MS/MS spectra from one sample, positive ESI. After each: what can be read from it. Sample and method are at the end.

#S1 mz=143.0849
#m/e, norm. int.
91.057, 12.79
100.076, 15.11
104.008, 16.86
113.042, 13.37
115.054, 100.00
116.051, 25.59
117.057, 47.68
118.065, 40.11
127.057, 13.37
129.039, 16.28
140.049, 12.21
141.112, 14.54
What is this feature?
Tentative composition C11H11+. Elutes at 1.1 min.

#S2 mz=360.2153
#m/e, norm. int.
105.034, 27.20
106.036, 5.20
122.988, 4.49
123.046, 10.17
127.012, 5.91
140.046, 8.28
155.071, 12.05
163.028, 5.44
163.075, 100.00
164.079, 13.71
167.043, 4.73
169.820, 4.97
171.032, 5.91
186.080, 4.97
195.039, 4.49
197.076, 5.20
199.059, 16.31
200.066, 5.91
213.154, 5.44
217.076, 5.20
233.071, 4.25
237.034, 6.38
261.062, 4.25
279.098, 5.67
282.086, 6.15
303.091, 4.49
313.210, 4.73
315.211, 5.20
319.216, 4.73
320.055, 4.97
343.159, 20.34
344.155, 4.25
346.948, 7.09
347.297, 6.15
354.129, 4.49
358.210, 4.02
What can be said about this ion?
Tentative composition C21H30NO4+. Another ion of the same compound would help confirm this. (p = 0.54). Elutes at 1.6 min.
Peaks:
163.075 C10H11O2+
155.071 C8H11O3+
105.034 C7H5O+

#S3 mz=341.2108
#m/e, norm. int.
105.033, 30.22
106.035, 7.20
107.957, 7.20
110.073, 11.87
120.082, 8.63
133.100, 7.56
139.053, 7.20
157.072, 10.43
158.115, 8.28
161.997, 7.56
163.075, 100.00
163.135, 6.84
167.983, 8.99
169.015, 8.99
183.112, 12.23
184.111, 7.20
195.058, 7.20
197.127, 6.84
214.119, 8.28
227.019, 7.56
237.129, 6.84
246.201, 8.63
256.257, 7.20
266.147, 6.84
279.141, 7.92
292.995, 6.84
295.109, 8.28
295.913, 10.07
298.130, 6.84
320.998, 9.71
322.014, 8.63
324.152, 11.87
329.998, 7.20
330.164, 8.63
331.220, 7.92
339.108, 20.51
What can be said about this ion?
Tentative composition C22H29O3+. (p = 0.60). Elutes at 1.8 min.
Peaks:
163.075 C10H11O2+
139.053 C11H7+
133.100 C10H13+
105.033 C7H5O+

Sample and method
Source: Homo sapiens
Acquired on: maXis
Material: skin swab
Study: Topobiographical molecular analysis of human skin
